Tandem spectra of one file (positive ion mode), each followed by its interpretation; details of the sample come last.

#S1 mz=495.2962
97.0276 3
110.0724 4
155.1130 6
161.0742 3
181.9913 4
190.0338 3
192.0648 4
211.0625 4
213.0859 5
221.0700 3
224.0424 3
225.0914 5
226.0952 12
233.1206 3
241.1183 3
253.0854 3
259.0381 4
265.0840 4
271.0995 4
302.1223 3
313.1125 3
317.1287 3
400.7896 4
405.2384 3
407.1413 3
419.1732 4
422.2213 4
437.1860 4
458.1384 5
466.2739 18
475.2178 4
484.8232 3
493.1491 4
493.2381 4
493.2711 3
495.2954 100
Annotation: Composition C28H39N4O4+; not identified further. This scan alone may not settle the call. RT = 140 s

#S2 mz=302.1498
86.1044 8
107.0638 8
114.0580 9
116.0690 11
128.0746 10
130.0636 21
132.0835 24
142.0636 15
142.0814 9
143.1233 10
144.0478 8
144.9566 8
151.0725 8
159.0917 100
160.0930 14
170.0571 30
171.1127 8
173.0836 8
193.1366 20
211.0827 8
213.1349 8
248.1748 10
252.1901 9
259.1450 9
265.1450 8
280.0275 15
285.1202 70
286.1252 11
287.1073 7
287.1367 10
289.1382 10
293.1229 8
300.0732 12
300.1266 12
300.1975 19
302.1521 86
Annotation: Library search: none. No formula scored well. Fragments with one fitting formula: 159.0917 C10H11N2+. RT = 147 s

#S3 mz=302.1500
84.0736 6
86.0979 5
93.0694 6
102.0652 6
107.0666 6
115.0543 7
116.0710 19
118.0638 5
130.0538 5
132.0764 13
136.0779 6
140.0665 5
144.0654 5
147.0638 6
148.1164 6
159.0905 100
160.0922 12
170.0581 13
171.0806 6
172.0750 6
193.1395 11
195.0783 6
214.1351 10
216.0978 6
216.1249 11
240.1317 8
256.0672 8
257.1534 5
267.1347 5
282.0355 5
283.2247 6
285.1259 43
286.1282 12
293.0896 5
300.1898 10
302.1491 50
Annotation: [M+H]+ of C16H19N3O3; probably trp-pro, NC(Cc1c[nH]c2ccccc12)C(=O)N1CCCC1C(=O)O or a near isomer. Class: Carboxylic acids and derivatives. RT = 145 s.
Peak assignments: 302.1491: C16H20N3O3+ (precursor) | 216.1249: C13H16N2O+• | 172.0750: C11H10NO+ | 171.0806: C12H11O+ | 159.0905: C10H11N2+ | 144.0654: C6H10NO3+ | 132.0764: C4H10N3O2+ | 116.0710: C5H10NO2+ | 115.0543: C9H7+ | 102.0652: C3H8N3O+ | 93.0694: C7H9+
Ranked candidates for C16H19N3O3 [M+H]+: trp-pro, NC(Cc1c[nH]c2ccccc12)C(=O)N1CCCC1C(=O)O: 0.79 | NC(Cc1cc2ccccc2[nH]1)C(=O)N1CCCC1C(=O)O: 0.07 | other: 0.14

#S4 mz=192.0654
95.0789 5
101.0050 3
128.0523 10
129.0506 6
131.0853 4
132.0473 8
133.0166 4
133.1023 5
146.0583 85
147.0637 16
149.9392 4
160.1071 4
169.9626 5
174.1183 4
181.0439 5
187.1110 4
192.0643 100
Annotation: Composition C10H10NO3+; not identified further. This scan alone may not settle the call. RT = 140 s

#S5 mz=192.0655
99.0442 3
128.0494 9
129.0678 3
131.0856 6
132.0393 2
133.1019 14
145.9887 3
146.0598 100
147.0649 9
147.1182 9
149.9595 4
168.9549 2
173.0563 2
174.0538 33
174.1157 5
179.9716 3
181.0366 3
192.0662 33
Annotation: Likely formula C10H9NO3 ([M+H]+, ion C10H10NO3+). This scan alone may not settle the call. RT = 147 s.
Peak assignments: 192.0662: C10H10NO3+ (precursor) | 174.0538: C10H8NO2+ (loss of H2O) | 146.0598: C9H8NO+ (loss of CH2O2) | 128.0494: C9H6N+ (loss of CH2O2 + H2O)

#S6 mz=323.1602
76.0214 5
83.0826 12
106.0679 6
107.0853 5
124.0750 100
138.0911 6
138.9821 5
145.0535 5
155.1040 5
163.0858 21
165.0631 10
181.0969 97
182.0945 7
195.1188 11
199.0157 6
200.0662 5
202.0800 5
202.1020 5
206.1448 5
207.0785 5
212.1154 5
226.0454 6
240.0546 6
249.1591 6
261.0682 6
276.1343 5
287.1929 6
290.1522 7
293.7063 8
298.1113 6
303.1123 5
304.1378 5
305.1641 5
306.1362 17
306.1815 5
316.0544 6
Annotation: Tentative composition C16H23N2O5+. RT = 149 s.
Peak assignments: 249.1591: C14H21N2O2+ (loss of C2H2O3) | 181.0969: C9H13N2O2+ | 163.0858: C9H11N2O+ | 138.0911: C8H12NO+ | 124.0750: C7H10NO+ | 107.0853: C8H11+

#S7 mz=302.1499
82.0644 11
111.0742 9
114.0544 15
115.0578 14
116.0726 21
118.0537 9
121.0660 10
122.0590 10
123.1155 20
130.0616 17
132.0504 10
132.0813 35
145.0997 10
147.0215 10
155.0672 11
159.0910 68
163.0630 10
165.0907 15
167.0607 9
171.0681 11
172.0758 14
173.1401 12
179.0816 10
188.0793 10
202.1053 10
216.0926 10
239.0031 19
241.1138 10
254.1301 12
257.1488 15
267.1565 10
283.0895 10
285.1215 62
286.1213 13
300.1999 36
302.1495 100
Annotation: [M+H]+ of C16H19N3O3; probably trp-pro, NC(Cc1c[nH]c2ccccc12)C(=O)N1CCCC1C(=O)O or a near isomer. RT = 144 s

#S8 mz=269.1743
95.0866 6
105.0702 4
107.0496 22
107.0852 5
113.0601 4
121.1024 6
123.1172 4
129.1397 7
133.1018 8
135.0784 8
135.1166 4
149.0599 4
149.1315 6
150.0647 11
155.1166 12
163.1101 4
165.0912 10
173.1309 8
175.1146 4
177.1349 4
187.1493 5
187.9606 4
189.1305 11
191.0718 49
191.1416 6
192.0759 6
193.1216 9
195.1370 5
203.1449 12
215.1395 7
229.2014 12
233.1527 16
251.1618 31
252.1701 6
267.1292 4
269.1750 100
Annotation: Likely formula C15H24O4 ([M+H]+, ion C15H25O4+). RT = 141 s

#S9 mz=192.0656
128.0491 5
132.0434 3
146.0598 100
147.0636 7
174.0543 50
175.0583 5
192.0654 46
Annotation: [M+H]+ of C10H9NO3; best candidate, uncertain: (2-oxo-2,3-dihydro-1H-indol-3-yl)acetic acid, O=C(O)CC1C(O)=Nc2ccccc21. Class: Indoles and derivatives. RT = 145 s.
Peak assignments: 192.0654: C10H10NO3+ (precursor) | 174.0543: C10H8NO2+ (loss of H2O) | 146.0598: C9H8NO+ (loss of CH2O2) | 128.0491: C9H6N+ (loss of CH2O2 + H2O)
Ranked candidates for C10H9NO3 [M+H]+: (2-oxo-2,3-dihydro-1H-indol-3-yl)acetic acid, O=C(O)CC1C(O)=Nc2ccccc21: 0.53 | 4-hydroxy-1,2-dihydroquinoline-2-carboxylic acid, O=C(O)C1C=C(O)c2ccccc2N1: 0.03 | other: 0.44

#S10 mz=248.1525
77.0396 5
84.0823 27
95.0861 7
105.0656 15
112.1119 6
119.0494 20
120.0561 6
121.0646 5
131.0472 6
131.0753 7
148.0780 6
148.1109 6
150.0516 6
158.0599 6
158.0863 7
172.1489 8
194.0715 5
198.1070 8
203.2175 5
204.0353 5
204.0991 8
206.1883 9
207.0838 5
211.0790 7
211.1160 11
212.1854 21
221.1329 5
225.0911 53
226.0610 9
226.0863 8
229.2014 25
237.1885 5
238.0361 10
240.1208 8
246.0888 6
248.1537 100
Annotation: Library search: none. No formula scored well. Fragments with one fitting formula: 112.1119 C7H14N+. RT = 143 s

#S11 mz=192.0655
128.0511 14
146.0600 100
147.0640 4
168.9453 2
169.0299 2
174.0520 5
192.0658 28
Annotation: Likely formula C10H9NO3 ([M+H]+, ion C10H10NO3+). This scan alone may not settle the call. RT = 141 s.
Peak assignments: 192.0658: C10H10NO3+ (precursor) | 146.0600: C9H8NO+ (loss of CH2O2)
Ranked candidates for C10H9NO3 [M+H]+: (2-oxo-2,3-dihydro-1H-indol-3-yl)acetic acid, O=C(O)CC1C(O)=Nc2ccccc21: 0.20 | 3-oxo-2,4-dihydro-1H-quinoline-2-carboxylic acid, O=C(O)C1Nc2ccccc2CC1=O: 0.06 | 2-oxo-1,2,3,4-tetrahydroquinoline-4-carboxylic acid, O=C(O)C1CC(O)=Nc2ccccc21: 0.03 | 5-hydroxyindole-3-acetic acid, O=C(O)Cc1c[nH]c2ccc(O)cc12: 0.03 | other: 0.68

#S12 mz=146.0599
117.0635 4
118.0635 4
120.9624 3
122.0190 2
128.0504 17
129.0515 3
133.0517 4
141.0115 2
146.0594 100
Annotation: Composition C9H8NO+; not identified further. May be an in-source fragment. RT = 145 s

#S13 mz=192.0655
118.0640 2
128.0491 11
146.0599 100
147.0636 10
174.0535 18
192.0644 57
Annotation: Likely formula C10H9NO3 ([M+H]+, ion C10H10NO3+). This scan alone may not settle the call. RT = 142 s.
Peak assignments: 192.0644: C10H10NO3+ (precursor) | 146.0599: C9H8NO+ (loss of CH2O2) | 128.0491: C9H6N+ (loss of CH2O2 + H2O)
Ranked candidates for C10H9NO3 [M+H]+: (2-oxo-2,3-dihydro-1H-indol-3-yl)acetic acid, O=C(O)CC1C(O)=Nc2ccccc21: 0.20 | 3-oxo-2,4-dihydro-1H-quinoline-2-carboxylic acid, O=C(O)C1Nc2ccccc2CC1=O: 0.06 | 2-oxo-1,2,3,4-tetrahydroquinoline-4-carboxylic acid, O=C(O)C1CC(O)=Nc2ccccc21: 0.03 | 5-hydroxyindole-3-acetic acid, O=C(O)Cc1c[nH]c2ccc(O)cc12: 0.03 | other: 0.68

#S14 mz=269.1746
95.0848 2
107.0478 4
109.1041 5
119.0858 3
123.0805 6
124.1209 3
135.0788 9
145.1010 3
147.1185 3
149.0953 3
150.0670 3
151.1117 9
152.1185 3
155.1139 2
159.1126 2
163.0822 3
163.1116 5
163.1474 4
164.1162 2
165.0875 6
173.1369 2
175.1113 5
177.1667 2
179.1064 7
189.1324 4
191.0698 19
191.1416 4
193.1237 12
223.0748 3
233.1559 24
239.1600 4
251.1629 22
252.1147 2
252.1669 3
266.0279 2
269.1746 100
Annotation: Composition C15H25O4+; not identified further. This scan alone may not settle the call. RT = 142 s

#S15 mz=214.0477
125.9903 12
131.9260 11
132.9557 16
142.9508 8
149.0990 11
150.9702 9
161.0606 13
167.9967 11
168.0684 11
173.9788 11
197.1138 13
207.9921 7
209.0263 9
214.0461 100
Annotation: Composition C10H9NNaO3+; not identified further. Another ion of the same compound would help confirm this. RT = 143 s

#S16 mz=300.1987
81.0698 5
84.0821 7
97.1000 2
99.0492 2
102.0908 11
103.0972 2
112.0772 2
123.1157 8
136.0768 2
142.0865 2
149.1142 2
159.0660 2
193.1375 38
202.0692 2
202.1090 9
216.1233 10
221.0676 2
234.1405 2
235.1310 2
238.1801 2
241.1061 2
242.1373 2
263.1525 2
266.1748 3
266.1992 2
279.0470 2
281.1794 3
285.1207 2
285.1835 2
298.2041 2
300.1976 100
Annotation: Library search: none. No formula scored well. Fragments with one fitting formula: 102.0908 C5H12NO+, 81.0698 C6H9+. RT = 150 s

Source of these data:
Species: Mus musculus
Mass spectrometer: Bruker impact HD (Q-TOF)
Preparation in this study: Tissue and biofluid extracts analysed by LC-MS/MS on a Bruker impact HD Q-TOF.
Time: embryonic day 17.5
Data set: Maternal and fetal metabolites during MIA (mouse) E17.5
Tags: Microbiome, pregnancy, fetomaternal
